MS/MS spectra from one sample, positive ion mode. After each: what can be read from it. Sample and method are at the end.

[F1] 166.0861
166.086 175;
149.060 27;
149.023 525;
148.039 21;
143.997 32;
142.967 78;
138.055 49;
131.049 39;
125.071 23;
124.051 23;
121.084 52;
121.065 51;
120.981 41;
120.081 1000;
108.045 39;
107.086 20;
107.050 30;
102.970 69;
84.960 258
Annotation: Likely Phenylalanine, NC(Cc1ccccc1)C(=O)O (C9H11NO2, [M+H]+). The spectrum may be mixed. Eluted at 5.6 min. CE 30.
Chance of each structure for C9H11NO2 [M+H]+: 0.86 Phenylalanine, NC(Cc1ccccc1)C(=O)O; 0.14 something else
Peak assignments: m/z 166.086 precursor; m/z 138.055 C7H8NO2+ (loss of C2H4); m/z 121.065 C8H9O+ (loss of CH3NO); m/z 120.081 C8H10N+ phenylalanine immonium

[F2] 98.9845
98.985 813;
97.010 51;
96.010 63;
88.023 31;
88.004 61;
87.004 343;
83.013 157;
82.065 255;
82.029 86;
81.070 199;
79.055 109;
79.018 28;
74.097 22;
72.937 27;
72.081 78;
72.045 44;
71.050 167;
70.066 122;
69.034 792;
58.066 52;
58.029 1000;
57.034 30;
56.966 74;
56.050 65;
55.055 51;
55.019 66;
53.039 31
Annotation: No formula scored well. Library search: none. The spectrum may be mixed. Eluted at 5.6 min. CE 30.

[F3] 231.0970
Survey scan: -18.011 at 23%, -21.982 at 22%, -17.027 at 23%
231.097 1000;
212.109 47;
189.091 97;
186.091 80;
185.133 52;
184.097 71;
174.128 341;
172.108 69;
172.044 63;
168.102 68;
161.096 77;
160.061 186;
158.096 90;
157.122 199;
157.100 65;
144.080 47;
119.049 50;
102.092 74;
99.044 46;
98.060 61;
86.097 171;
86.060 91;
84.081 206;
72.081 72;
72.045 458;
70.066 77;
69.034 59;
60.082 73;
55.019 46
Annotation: Tentative composition C9H15N2O5+. The call may need more than this one scan. Eluted at 5.5 min. CE 30.
Chance of each structure for C9H14N2O5 [M+H]+: 0.14 H-Pro-Asp-OH, O=C(O)CC(NC(=O)C1CCCN1)C(=O)O; 0.04 Aspartyl-proline, NC(CC(=O)O)C(=O)N1CCCC1C(=O)O; 0.82 something else
Peak assignments: m/z 231.097 precursor; m/z 160.061 C6H10NO4+ (loss of C3H5NO); m/z 119.049 C8H7O+; m/z 102.092 C5H12NO+; m/z 99.044 C5H7O2+; m/z 98.060 C5H8NO+; m/z 86.097 C5H12N+; m/z 86.060 C4H8NO+; m/z 84.081 C5H10N+; m/z 72.081 C4H10N+; m/z 72.045 C3H6NO+; m/z 70.066 C4H8N+; m/z 69.034 C4H5O+; m/z 60.082 C3H10N+; m/z 55.019 C3H3O+

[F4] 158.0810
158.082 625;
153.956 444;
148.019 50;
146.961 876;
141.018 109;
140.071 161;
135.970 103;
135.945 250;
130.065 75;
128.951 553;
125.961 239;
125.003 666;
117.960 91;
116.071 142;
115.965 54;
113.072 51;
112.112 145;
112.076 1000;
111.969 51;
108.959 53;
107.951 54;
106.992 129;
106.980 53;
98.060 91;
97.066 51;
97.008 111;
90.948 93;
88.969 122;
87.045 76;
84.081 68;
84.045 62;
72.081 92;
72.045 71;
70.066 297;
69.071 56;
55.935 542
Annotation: Ion C7H12NO3+, likely [M+H]+ of C7H11NO3; structure open. The spectrum may be mixed. Eluted at 5.6 min. CE 30.

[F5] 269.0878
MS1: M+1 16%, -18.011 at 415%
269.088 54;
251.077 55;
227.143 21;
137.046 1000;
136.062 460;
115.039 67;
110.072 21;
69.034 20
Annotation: [M+H]+ of C10H12N4O5; probably Inosine, O=c1nc[nH]c2c1ncn2C1OC(CO)C(O)C1O or a near isomer. Likely class: Purine nucleosides. Eluted at 5.6 min. CE 30.
Chance of each structure for C10H12N4O5 [M+H]+: 0.45 Inosine, O=c1nc[nH]c2c1ncn2C1OC(CO)C(O)C1O; 0.55 something else
Peak assignments: m/z 269.088 precursor; m/z 251.077 C10H11N4O4+ (loss of H2O); m/z 137.046 C5H5N4O+; m/z 115.039 C5H7O3+

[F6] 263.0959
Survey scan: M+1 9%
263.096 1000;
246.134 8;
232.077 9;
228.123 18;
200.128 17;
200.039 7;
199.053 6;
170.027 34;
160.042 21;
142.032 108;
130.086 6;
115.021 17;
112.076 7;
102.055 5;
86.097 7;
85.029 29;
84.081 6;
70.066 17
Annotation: By mass alone: 85.029 C4H5O2+, 84.081 C5H10N+, 70.066 C4H8N+. Candidate ion formulas, none certain: C12H15N4OS+ (53% of fragment height). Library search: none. Eluted at 5.6 min. CE 30.

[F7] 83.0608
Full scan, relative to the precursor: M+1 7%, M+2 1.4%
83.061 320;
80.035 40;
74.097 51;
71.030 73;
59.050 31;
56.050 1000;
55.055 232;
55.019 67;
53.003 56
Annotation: Losses from the precursor: HCN to 56.050. No formula scored well. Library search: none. Eluted at 5.5 min. CE 30.

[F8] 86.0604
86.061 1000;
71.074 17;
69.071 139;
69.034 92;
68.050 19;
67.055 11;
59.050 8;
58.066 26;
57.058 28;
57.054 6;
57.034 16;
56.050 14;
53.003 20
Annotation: Ion C4H8NO+, likely [M+H]+ of C4H7NO; structure open. The spectrum may be mixed. Eluted at 5.6 min. CE 30.
Peak assignments: m/z 86.061 precursor; m/z 69.034 C4H5O+ (loss of NH3); m/z 68.050 C4H6N+ (loss of H2O); m/z 59.050 C3H7O+ (loss of HCN); m/z 58.066 C3H8N+ (loss of CO); m/z 57.034 C3H5O+ (loss of CH3N); m/z 56.050 C3H6N+ (loss of CH2O)

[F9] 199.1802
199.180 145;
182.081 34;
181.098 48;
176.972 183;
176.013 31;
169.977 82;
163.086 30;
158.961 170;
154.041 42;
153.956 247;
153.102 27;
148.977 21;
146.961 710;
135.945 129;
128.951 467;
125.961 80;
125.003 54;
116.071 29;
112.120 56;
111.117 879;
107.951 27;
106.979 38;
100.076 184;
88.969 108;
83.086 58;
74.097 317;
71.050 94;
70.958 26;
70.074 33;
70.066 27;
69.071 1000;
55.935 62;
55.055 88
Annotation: Ion C11H23N2O+, likely [M+H]+ of C11H22N2O; structure open. The spectrum may be mixed. Eluted at 5.6 min. CE 30.
Peak assignments: m/z 199.180 precursor; m/z 111.117 C8H15+ (loss of C3H8N2O); m/z 100.076 C5H10NO+ (loss of C6H13N); m/z 83.086 C6H11+; m/z 74.097 C4H12N+; m/z 71.050 C4H7O+; m/z 69.071 C5H9+; m/z 55.055 C4H7+

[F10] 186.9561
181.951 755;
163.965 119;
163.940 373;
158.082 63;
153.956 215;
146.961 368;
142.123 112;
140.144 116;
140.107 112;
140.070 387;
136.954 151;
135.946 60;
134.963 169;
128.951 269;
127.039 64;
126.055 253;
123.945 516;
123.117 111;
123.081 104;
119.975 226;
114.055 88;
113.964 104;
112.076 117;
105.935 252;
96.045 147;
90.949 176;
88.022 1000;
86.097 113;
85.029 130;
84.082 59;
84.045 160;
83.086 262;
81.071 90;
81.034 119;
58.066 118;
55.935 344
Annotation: Reads as iron adduct ion (FeC4H5NO4+). The spectrum may be mixed. Eluted at 5.5 min. CE 30.

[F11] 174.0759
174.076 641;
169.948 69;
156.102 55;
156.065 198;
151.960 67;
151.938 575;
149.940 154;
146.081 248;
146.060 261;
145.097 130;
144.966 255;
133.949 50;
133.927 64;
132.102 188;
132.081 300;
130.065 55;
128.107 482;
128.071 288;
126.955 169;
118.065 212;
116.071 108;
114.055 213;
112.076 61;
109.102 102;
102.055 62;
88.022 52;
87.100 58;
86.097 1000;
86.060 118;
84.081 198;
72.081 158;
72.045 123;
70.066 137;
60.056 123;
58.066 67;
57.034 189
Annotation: Ion C7H12NO4+, likely [M+H]+ of C7H11NO4; structure open. The spectrum may be mixed. Eluted at 5.5 min. CE 30.
Peak assignments: m/z 174.076 precursor; m/z 156.065 C7H10NO3+ (loss of H2O); m/z 146.081 C6H12NO3+ (loss of CO); m/z 128.071 C6H10NO2+ (loss of CH2O2); m/z 116.071 C5H10NO2+ (loss of C2H2O2); m/z 114.055 C5H8NO2+ (loss of C2H4O2); m/z 112.076 C6H10NO+ (loss of CH2O3); m/z 102.055 C4H8NO2+ (loss of C3H4O2); m/z 86.097 C5H12N+ (loss of C2O4); m/z 86.060 C4H8NO+ (loss of C3H4O3); m/z 84.081 C5H10N+ (loss of C2H2O4); m/z 72.081 C4H10N+; m/z 72.045 C3H6NO+; m/z 70.066 C4H8N+; m/z 58.066 C3H8N+; m/z 57.034 C3H5O+

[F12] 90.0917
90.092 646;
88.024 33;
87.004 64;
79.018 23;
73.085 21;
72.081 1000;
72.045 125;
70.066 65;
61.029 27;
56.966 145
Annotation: [M+H]+ of C4H11NO; best candidate, uncertain: Dimethylethanolamine, CN(C)CCO. Likely class: Organonitrogen compounds. The spectrum may be mixed. Eluted at 5.6 min. CE 30.
Chance of each structure for C4H11NO [M+H]+: 0.57 Dimethylethanolamine, CN(C)CCO; 0.43 something else
Peak assignments: m/z 90.092 precursor; m/z 72.081 C4H10N+ (loss of H2O)

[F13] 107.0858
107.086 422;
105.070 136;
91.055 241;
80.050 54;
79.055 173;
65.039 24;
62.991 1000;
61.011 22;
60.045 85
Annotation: Ion formula C8H11+; adduct and structure open. Possibly formed in the source. The spectrum may be mixed. Eluted at 5.6 min. CE 30.

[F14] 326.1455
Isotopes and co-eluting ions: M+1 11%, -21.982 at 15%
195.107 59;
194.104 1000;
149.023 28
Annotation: Ion C13H20N5O5+, likely [M+H]+ of C13H19N5O5; structure open. Likely class: Purine nucleosides. Eluted at 5.6 min. CE 30.
Chance of each structure for C13H19N5O5 [M+H]+: 0.12 OCCCNc1ncnc2c1ncn2C1OC(CO)C(O)C1O; 0.11 CC(CO)Nc1ncnc2c1ncn2C1OC(CO)C(O)C1O; 0.04 CC(O)CNc1ncnc2c1ncn2C1OC(CO)C(O)C1O; 0.73 something else
Peak assignments: m/z 194.104 C8H12N5O+

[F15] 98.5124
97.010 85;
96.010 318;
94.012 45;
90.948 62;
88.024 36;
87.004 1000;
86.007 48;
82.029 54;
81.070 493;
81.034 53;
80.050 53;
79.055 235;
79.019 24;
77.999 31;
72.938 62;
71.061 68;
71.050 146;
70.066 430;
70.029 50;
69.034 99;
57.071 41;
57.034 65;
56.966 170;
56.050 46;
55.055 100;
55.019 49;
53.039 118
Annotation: No formula scored well. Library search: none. Eluted at 5.6 min. CE 30.

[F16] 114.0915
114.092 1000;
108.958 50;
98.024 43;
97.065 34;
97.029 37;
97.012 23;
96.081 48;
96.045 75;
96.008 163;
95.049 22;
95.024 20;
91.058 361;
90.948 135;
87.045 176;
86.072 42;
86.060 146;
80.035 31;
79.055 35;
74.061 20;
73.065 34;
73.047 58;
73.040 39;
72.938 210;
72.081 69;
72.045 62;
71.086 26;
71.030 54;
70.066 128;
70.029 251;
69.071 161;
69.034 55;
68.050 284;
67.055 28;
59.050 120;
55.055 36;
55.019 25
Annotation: Ion C6H12NO+, likely [M+H]+ of C6H11NO; structure open. The spectrum may be mixed. Eluted at 5.5 min. CE 30.

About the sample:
Organism or sample type: Mus musculus
Mass spectrometer: Thermo Q Exactive Orbitrap
Study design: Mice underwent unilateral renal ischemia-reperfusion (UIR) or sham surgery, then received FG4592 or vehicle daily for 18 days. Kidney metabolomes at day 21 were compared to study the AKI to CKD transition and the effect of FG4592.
Method: positive mode
Time: day 21 after surgery
Material: kidney
Strain: C57BL/6
Treatment: sham surgery
Dataset: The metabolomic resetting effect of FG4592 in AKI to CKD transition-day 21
